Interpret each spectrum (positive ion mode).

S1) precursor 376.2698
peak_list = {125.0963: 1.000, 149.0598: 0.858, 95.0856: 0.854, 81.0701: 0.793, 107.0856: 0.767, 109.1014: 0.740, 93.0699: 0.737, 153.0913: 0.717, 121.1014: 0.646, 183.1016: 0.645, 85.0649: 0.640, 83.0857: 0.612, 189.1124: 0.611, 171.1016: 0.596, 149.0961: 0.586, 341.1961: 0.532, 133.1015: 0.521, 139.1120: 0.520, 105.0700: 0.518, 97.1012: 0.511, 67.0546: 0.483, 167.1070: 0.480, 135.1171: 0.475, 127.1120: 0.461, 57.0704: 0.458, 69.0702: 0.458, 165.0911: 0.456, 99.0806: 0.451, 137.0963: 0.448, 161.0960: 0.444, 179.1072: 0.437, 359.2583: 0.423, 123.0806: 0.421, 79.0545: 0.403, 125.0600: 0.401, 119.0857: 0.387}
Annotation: Likely formula C19H34O6 ([M+NH4]+, ion C19H38NO6+). Retention 4.4 min.
Peak formulas, by exact mass: 189.1124 C9H17O4+; 183.1016 C10H15O3+; 179.1072 C11H15O2+; 171.1016 C9H15O3+; 167.1070 C10H15O2+; 165.0911 C10H13O2+; 161.0960 C11H13O+; 153.0913 C9H13O2+; 149.0961 C10H13O+; 149.0598 C9H9O2+; 139.1120 C9H15O+; 137.0963 C9H13O+; 135.1171 C10H15+; 133.1015 C10H13+; 127.1120 C8H15O+; 125.0963 C8H13O+; 125.0600 C7H9O2+; 123.0806 C8H11O+; 121.1014 C9H13+; 119.0857 C9H11+; 109.1014 C8H13+; 107.0856 C8H11+; 105.0700 C8H9+; 99.0806 C6H11O+; 97.1012 C7H13+; 95.0856 C7H11+; 93.0699 C7H9+; 85.0649 C5H9O+; 83.0857 C6H11+; 81.0701 C6H9+; 79.0545 C6H7+; 69.0702 C5H9+; 67.0546 C5H7+; 57.0704 C4H9+

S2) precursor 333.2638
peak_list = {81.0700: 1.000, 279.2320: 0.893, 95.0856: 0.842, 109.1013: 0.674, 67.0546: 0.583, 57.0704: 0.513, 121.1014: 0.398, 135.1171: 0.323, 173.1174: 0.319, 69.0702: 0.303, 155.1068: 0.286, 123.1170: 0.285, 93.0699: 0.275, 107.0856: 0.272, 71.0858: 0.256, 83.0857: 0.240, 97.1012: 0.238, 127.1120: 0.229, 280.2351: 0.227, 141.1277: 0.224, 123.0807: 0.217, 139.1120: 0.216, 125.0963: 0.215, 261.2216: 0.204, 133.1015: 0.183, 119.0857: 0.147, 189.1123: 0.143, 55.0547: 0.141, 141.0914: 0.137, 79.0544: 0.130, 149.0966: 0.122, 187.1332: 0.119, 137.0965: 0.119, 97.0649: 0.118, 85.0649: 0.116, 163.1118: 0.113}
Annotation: [M+H]+ of C18H36O5; a weak lead is 9,10,11-trihydroxyoctadecanoic acid, CCCCCCCC(O)C(O)C(O)CCCCCCCC(=O)O or something close to it. Retention 4.4 min.
Peak formulas, by exact mass: 279.2320 C18H31O2+ loss of 3 H2O; 261.2216 C18H29O+ loss of H8O4; 189.1123 C9H17O4+; 187.1332 C10H19O3+; 173.1174 C9H17O3+; 163.1118 C11H15O+; 155.1068 C9H15O2+; 149.0966 C10H13O+; 141.1277 C9H17O+; 141.0914 C8H13O2+; 139.1120 C9H15O+; 137.0965 C9H13O+; 135.1171 C10H15+; 133.1015 C10H13+; 127.1120 C8H15O+; 125.0963 C8H13O+; 123.1170 C9H15+; 123.0807 C8H11O+; 121.1014 C9H13+; 119.0857 C9H11+; 109.1013 C8H13+; 107.0856 C8H11+; 97.1012 C7H13+; 97.0649 C6H9O+; 95.0856 C7H11+; 93.0699 C7H9+; 85.0649 C5H9O+; 83.0857 C6H11+; 81.0700 C6H9+; 79.0544 C6H7+; 71.0858 C5H11+; 69.0702 C5H9+; 67.0546 C5H7+; 57.0704 C4H9+; 55.0547 C4H7+
Ranked candidates for C18H36O5 [M+H]+: 9,10,11-trihydroxyoctadecanoic acid, CCCCCCCC(O)C(O)C(O)CCCCCCCC(=O)O 0.12; Isophloionolic acid, O=C(O)CCCCCCCC(O)C(O)CCCCCCCCO 0.05; 9,10,12-trihydroxyoctadecanoic acid, CCCCCCC(O)CC(O)C(O)CCCCCCCC(=O)O 0.03; not listed 0.80

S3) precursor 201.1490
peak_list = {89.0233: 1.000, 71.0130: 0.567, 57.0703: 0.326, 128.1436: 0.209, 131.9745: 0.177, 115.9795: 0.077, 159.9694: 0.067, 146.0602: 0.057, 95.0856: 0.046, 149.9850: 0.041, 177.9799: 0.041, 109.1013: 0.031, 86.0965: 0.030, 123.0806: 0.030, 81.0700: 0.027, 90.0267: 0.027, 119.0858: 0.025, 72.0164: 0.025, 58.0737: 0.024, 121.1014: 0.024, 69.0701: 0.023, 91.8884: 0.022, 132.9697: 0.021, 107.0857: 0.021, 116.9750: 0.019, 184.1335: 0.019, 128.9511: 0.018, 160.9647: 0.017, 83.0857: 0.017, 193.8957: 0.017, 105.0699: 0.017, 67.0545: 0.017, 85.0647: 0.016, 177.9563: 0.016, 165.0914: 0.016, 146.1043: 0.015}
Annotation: Likely formula C11H20O3 ([M+H]+, ion C11H21O3+). Retention 4.5 min.
Peak formulas, by exact mass: 95.0856 C7H11+; 89.0233 C3H5O3+; 71.0130 C3H3O2+; 57.0703 C4H9+
Ranked candidates for C11H20O3 [M+H]+: octyl 3-oxopropanoate, CCCCCCCCOC(=O)CC=O 0.16; not listed 0.84

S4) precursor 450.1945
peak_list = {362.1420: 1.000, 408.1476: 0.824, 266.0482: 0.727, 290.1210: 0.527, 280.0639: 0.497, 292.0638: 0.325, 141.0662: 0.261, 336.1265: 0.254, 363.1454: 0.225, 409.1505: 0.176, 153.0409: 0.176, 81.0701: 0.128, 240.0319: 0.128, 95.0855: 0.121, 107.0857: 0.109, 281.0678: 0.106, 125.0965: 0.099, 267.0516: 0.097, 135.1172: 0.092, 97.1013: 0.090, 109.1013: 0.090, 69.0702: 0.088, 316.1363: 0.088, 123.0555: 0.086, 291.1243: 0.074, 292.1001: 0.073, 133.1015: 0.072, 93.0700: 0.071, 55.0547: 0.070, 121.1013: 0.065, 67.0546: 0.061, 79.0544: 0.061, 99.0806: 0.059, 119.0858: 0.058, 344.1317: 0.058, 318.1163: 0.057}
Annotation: Best ion formula, uncertain: C23H32NO6S+. Retention 4.5 min.
Peak formulas, by exact mass: 408.1476 C20H26NO6S+ loss of C3H6; 362.1420 C19H24NO4S+ loss of C4H8O2; 344.1317 C19H22NO3S+; 336.1265 C17H22NO4S+; 318.1163 C17H20NO3S+; 316.1363 C18H22NO2S+; 292.1001 C15H18NO3S+; 292.0638 C14H14NO4S+; 290.1210 C16H20NO2S+; 280.0639 C13H14NO4S+; 266.0482 C12H12NO4S+; 240.0319 C10H10NO4S+; 135.1172 C10H15+; 133.1015 C10H13+; 125.0965 C8H13O+; 121.1013 C9H13+; 119.0858 C9H11+; 109.1013 C8H13+; 107.0857 C8H11+; 99.0806 C6H11O+; 97.1013 C7H13+; 95.0855 C7H11+; 93.0700 C7H9+; 81.0701 C6H9+; 79.0544 C6H7+; 69.0702 C5H9+; 67.0546 C5H7+; 55.0547 C4H7+

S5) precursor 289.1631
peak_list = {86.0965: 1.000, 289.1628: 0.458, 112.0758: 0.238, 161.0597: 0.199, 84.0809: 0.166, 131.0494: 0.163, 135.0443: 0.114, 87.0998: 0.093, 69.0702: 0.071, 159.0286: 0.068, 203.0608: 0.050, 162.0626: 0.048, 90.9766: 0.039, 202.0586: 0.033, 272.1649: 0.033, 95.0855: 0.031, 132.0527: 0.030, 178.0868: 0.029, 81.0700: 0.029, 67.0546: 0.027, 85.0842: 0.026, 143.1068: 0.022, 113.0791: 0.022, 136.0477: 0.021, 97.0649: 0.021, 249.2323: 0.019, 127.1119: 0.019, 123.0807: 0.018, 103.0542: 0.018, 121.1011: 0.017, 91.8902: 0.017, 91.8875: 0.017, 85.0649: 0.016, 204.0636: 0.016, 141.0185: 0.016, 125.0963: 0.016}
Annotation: Likely formula C17H21NO3 ([M+H]+, ion C17H22NO3+). What was isolated is the M+1 isotope of that ion. Retention 4.6 min.

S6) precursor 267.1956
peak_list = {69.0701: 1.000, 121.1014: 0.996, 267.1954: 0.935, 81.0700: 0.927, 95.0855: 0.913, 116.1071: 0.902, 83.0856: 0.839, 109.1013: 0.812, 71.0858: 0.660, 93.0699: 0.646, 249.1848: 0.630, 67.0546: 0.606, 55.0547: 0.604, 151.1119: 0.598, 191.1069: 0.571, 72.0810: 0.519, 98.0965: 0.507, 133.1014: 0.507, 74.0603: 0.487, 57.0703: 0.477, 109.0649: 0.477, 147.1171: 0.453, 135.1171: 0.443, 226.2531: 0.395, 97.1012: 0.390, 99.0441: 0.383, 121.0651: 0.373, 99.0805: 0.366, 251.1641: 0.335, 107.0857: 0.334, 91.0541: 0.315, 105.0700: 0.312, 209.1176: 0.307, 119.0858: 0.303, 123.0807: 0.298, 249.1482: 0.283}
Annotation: Likely formula C16H26O3 ([M+H]+, ion C16H27O3+). Retention 4.7 min.
Peak formulas, by exact mass: 267.1954 precursor; 251.1641 C15H23O3+ loss of CH4; 249.1848 C16H25O2+ loss of H2O; 209.1176 C12H17O3+ loss of C4H10; 151.1119 C10H15O+; 147.1171 C11H15+; 135.1171 C10H15+; 133.1014 C10H13+; 123.0807 C8H11O+; 121.1014 C9H13+; 121.0651 C8H9O+; 119.0858 C9H11+; 109.1013 C8H13+; 109.0649 C7H9O+; 107.0857 C8H11+; 105.0700 C8H9+; 99.0805 C6H11O+; 99.0441 C5H7O2+; 97.1012 C7H13+; 95.0855 C7H11+; 93.0699 C7H9+; 91.0541 C7H7+; 83.0856 C6H11+; 81.0700 C6H9+; 71.0858 C5H11+; 69.0701 C5H9+; 67.0546 C5H7+; 57.0703 C4H9+; 55.0547 C4H7+

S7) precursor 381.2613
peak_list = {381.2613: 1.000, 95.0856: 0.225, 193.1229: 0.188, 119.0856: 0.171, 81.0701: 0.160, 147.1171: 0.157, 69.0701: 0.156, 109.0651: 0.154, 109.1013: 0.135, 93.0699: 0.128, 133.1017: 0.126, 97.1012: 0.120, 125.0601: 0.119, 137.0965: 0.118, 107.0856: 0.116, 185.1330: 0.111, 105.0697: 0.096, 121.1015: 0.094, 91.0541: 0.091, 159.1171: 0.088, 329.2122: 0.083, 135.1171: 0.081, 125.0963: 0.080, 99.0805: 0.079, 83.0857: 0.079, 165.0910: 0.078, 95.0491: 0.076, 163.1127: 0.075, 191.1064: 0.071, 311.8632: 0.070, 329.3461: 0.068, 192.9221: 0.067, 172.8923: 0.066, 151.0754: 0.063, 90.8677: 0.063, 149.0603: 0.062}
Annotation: By mass alone: 159.1171 C12H15+, 147.1171 C11H15+, 137.0965 C9H13O+, 135.1171 C10H15+, 133.1017 C10H13+, 125.0963 C8H13O+, 125.0601 C7H9O2+, 121.1015 C9H13+, 119.0856 C9H11+, 109.1013 C8H13+, 109.0651 C7H9O+, 107.0856 C8H11+, 105.0697 C8H9+, 99.0805 C6H11O+, 97.1012 C7H13+, 95.0856 C7H11+, 95.0491 C6H7O+, 93.0699 C7H9+, 91.0541 C7H7+, 83.0857 C6H11+, 81.0701 C6H9+, 69.0701 C5H9+. Formula candidates: C20H38NaO5+ 0.12. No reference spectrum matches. Retention 4.7 min.

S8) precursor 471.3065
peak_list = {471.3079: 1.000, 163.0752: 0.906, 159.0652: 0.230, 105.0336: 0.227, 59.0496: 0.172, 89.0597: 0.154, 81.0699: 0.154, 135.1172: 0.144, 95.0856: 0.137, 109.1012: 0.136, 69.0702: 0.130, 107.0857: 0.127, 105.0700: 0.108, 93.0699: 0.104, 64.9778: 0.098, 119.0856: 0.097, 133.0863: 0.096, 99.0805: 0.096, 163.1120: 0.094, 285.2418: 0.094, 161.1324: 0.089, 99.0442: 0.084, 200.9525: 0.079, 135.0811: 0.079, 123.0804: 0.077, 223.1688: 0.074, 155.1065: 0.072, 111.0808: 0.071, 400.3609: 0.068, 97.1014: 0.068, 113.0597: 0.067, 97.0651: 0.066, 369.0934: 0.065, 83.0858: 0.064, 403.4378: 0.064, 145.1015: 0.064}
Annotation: Likely formula C27H44O5 ([M+Na]+, ion C27H44NaO5+). This ion alone may not settle the call. Retention 4.7 min.
Peak formulas, by exact mass: 471.3079 precursor; 285.2418 C17H33O3+; 223.1688 C14H23O2+; 163.1120 C11H15O+; 163.0752 C10H11O2+; 161.1324 C12H17+; 159.0652 C7H11O4+; 155.1065 C9H15O2+; 145.1015 C11H13+; 135.1172 C10H15+; 135.0811 C9H11O+; 123.0804 C8H11O+; 119.0856 C9H11+; 113.0597 C6H9O2+; 111.0808 C7H11O+; 109.1012 C8H13+; 107.0857 C8H11+; 105.0700 C8H9+; 105.0336 C7H5O+; 99.0805 C6H11O+; 99.0442 C5H7O2+; 97.1014 C7H13+; 97.0651 C6H9O+; 95.0856 C7H11+; 93.0699 C7H9+; 83.0858 C6H11+; 81.0699 C6H9+; 69.0702 C5H9+; 59.0496 C3H7O+

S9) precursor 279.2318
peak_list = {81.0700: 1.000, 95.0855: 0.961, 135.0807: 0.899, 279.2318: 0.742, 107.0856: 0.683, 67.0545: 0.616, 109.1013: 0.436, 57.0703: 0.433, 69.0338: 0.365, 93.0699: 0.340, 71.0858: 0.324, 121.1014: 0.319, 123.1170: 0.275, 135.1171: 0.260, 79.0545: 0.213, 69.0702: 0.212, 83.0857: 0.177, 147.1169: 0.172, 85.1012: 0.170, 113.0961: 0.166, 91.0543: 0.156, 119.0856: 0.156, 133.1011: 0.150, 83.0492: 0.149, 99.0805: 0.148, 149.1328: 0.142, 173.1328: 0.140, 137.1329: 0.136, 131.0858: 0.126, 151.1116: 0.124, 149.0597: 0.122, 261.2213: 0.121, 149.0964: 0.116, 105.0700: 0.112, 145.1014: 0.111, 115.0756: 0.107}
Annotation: The ion is C18H31O2+. Likely class: Fatty Acyls. This scan alone may not settle the call. Retention 4.8 min.
Peak formulas, by exact mass: 279.2318 precursor; 261.2213 C18H29O+ loss of H2O; 151.1116 C10H15O+; 149.1328 C11H17+; 149.0964 C10H13O+; 147.1169 C11H15+; 145.1014 C11H13+; 137.1329 C10H17+; 135.1171 C10H15+; 135.0807 C9H11O+; 133.1011 C10H13+; 131.0858 C10H11+; 123.1170 C9H15+; 121.1014 C9H13+; 119.0856 C9H11+; 115.0756 C6H11O2+; 113.0961 C7H13O+; 109.1013 C8H13+; 107.0856 C8H11+; 105.0700 C8H9+; 99.0805 C6H11O+; 95.0855 C7H11+; 93.0699 C7H9+; 91.0543 C7H7+; 85.1012 C6H13+; 83.0857 C6H11+; 83.0492 C5H7O+; 81.0700 C6H9+; 79.0545 C6H7+; 71.0858 C5H11+; 69.0702 C5H9+; 69.0338 C4H5O+; 67.0545 C5H7+; 57.0703 C4H9+

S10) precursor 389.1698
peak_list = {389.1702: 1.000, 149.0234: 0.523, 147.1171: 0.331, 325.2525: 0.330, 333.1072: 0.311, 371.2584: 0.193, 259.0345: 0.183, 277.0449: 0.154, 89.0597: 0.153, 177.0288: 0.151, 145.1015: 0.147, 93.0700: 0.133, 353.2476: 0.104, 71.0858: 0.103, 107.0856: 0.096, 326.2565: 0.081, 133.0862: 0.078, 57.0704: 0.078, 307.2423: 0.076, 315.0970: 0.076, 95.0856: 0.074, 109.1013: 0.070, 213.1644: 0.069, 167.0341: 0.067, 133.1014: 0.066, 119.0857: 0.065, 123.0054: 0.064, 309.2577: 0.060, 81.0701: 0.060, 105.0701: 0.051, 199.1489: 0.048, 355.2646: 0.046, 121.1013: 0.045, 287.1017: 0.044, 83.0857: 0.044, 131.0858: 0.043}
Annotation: Likely formula C16H31O7P ([M+Na]+, ion C16H31NaO7P+). This ion alone may not settle the call. Retention 4.8 min.
Peak formulas, by exact mass: 389.1702 precursor; 333.1072 C12H23NaO7P+ loss of C4H8; 315.0970 C12H21NaO6P+ loss of C4H10O; 287.1017 C11H21NaO5P+; 277.0449 C8H15NaO7P+; 259.0345 C8H13NaO6P+; 213.1644 C16H21+; 199.1489 C15H19+; 177.0288 C4H11NaO4P+; 167.0341 C8H7O4+; 149.0234 C8H5O3+; 147.1171 C11H15+; 145.1015 C11H13+; 133.1014 C10H13+; 133.0862 C6H13O3+; 131.0858 C10H11+; 123.0054 C4H4NaO3+; 121.1013 C9H13+; 119.0857 C9H11+; 109.1013 C8H13+; 107.0856 C8H11+; 105.0701 C8H9+; 95.0856 C7H11+; 93.0700 C7H9+; 89.0597 C4H9O2+; 83.0857 C6H11+; 81.0701 C6H9+; 71.0858 C5H11+; 57.0704 C4H9+

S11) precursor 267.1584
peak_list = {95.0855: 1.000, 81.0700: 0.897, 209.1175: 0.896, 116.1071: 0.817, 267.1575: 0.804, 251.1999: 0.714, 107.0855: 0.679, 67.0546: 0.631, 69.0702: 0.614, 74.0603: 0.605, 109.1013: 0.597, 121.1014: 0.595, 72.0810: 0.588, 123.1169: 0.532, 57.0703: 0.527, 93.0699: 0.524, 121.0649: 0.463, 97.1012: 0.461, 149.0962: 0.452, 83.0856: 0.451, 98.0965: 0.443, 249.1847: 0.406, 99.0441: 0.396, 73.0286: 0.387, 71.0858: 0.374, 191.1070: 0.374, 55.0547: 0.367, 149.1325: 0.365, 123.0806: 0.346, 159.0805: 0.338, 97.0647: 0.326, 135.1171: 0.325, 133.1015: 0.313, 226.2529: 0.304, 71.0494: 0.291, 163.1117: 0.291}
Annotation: Neutral losses: C5H8O4 to 135.1171, C6H10O4 to 121.1014. By mass alone: 163.1117 C11H15O+, 149.1325 C11H17+, 149.0962 C10H13O+, 135.1171 C10H15+, 133.1015 C10H13+, 123.1169 C9H15+, 123.0806 C8H11O+, 121.1014 C9H13+, 121.0649 C8H9O+, 116.1071 C6H14NO+, 109.1013 C8H13+, 107.0855 C8H11+, 99.0441 C5H7O2+, 98.0965 C6H12N+, 97.1012 C7H13+, 97.0647 C6H9O+, 95.0855 C7H11+, 93.0699 C7H9+, 83.0856 C6H11+, 81.0700 C6H9+, 74.0603 C3H8NO+, 73.0286 C3H5O2+, 72.0810 C4H10N+, 71.0858 C5H11+, 71.0494 C4H7O+, 69.0702 C5H9+, 67.0546 C5H7+, 57.0703 C4H9+, 55.0547 C4H7+. Formula: undetermined. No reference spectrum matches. Retention 4.9 min.

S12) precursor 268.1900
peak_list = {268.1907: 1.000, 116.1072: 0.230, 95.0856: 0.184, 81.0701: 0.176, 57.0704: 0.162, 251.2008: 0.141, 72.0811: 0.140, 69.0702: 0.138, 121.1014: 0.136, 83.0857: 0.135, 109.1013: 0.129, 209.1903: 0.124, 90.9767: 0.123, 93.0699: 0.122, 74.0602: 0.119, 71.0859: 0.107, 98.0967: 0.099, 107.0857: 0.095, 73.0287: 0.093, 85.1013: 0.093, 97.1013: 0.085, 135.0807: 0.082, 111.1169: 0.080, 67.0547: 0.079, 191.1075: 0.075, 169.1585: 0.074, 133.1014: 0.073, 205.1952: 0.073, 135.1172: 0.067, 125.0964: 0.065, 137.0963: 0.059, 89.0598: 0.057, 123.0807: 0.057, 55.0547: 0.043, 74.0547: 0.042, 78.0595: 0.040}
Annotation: Best ion formula, uncertain: C15H26NO3+. Retention 5.2 min.
Peak formulas, by exact mass: 268.1907 precursor; 209.1903 C14H25O+ loss of CHNO2; 191.1075 C12H15O2+ loss of C3H11NO; 169.1585 C11H21O+ loss of C4H5NO2; 137.0963 C9H13O+; 135.1172 C10H15+; 135.0807 C9H11O+; 133.1014 C10H13+; 125.0964 C8H13O+; 123.0807 C8H11O+; 121.1014 C9H13+; 116.1072 C6H14NO+; 111.1169 C8H15+; 109.1013 C8H13+; 107.0857 C8H11+; 98.0967 C6H12N+; 97.1013 C7H13+; 95.0856 C7H11+; 93.0699 C7H9+; 85.1013 C6H13+; 83.0857 C6H11+; 81.0701 C6H9+; 74.0602 C3H8NO+; 73.0287 C3H5O2+; 72.0811 C4H10N+; 71.0859 C5H11+; 69.0702 C5H9+; 67.0547 C5H7+; 57.0704 C4H9+; 55.0547 C4H7+

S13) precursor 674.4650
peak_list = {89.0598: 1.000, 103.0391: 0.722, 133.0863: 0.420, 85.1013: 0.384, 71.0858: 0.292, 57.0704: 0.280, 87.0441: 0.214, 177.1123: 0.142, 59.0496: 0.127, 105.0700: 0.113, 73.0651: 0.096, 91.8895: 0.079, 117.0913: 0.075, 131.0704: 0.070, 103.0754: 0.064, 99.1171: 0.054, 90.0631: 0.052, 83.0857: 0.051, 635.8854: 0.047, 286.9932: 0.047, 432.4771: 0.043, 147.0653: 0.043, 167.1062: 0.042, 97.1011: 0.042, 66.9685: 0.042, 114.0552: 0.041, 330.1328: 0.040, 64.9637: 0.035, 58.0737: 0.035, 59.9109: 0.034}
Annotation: By mass alone: 133.0863 C6H13O3+, 131.0704 C6H11O3+, 117.0913 C6H13O2+, 105.0700 C8H9+, 103.0754 C5H11O2+, 103.0391 C4H7O3+, 99.1171 C7H15+, 89.0598 C4H9O2+, 87.0441 C4H7O2+, 85.1013 C6H13+, 83.0857 C6H11+, 73.0651 C4H9O+, 71.0858 C5H11+, 59.0496 C3H7O+, 57.0704 C4H9+. Formula: undetermined. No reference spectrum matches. Retention 5.4 min.

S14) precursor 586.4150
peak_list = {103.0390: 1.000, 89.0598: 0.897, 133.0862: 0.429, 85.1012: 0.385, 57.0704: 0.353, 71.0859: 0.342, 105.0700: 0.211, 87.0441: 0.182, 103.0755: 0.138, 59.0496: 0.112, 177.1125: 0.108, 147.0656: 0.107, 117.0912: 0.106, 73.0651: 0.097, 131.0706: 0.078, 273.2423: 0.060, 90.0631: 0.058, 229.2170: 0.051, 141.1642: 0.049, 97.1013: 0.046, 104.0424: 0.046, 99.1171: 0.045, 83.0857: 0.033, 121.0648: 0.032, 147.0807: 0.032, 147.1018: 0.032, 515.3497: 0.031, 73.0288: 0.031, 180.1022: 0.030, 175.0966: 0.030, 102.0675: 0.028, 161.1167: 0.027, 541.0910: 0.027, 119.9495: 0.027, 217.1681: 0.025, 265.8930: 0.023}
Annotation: [M+NH4]+ of C28H56O11; a weak lead is CCCCCCCCCCOCCOCCOCCOCCOCCOCCOCCOCCOCC(=O)O or something close to it. Retention 5.4 min.
Peak formulas, by exact mass: 273.2423 C16H33O3+; 229.2170 C14H29O2+; 177.1125 C8H17O4+; 147.0656 C6H11O4+; 141.1642 C10H21+; 133.0862 C6H13O3+; 131.0706 C6H11O3+; 117.0912 C6H13O2+; 105.0700 C8H9+; 103.0755 C5H11O2+; 103.0390 C4H7O3+; 99.1171 C7H15+; 97.1013 C7H13+; 89.0598 C4H9O2+; 87.0441 C4H7O2+; 85.1012 C6H13+; 73.0651 C4H9O+; 71.0859 C5H11+; 59.0496 C3H7O+; 57.0704 C4H9+
Ranked candidates for C28H56O11 [M+NH4]+: CCCCCCCCCCOCCOCCOCCOCCOCCOCCOCCOCCOCC(=O)O 0.69; not listed 0.31

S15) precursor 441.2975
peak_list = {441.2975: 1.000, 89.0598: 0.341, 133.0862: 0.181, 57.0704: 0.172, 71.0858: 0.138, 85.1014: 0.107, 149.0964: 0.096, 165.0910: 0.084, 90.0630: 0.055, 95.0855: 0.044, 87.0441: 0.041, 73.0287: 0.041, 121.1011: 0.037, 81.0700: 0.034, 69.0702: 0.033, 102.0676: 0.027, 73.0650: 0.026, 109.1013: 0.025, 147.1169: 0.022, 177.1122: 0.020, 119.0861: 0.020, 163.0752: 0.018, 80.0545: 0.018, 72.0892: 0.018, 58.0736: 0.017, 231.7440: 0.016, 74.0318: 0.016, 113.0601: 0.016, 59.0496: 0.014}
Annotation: By mass alone: 149.0964 C10H13O+, 147.1169 C11H15+, 133.0862 C6H13O3+, 121.1011 C9H13+, 119.0861 C9H11+, 109.1013 C8H13+, 95.0855 C7H11+, 89.0598 C4H9O2+, 87.0441 C4H7O2+, 85.1014 C6H13+, 81.0700 C6H9+, 73.0650 C4H9O+, 73.0287 C3H5O2+, 71.0858 C5H11+, 69.0702 C5H9+, 57.0704 C4H9+. Formula candidates: C21H46O7P+ 0.22. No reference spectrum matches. Retention 5.8 min.

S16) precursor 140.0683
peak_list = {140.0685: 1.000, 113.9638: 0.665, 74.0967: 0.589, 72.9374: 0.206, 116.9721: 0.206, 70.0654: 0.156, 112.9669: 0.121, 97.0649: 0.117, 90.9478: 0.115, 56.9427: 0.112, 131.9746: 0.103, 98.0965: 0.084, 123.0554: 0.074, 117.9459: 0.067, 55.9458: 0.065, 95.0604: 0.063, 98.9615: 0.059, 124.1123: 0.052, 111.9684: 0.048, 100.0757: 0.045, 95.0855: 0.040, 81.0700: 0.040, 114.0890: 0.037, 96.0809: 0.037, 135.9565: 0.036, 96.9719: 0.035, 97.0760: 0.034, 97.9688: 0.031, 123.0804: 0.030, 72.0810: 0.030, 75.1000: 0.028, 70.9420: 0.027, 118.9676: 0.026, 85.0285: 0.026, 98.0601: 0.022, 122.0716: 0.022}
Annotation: By mass alone: 100.0757 C5H10NO+, 95.0604 C5H7N2+, 70.0654 C4H8N+. Formula: undetermined. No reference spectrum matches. Retention 5.8 min.

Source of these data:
Sample origin: Homo sapiens
MS platform: Q Exactive
Study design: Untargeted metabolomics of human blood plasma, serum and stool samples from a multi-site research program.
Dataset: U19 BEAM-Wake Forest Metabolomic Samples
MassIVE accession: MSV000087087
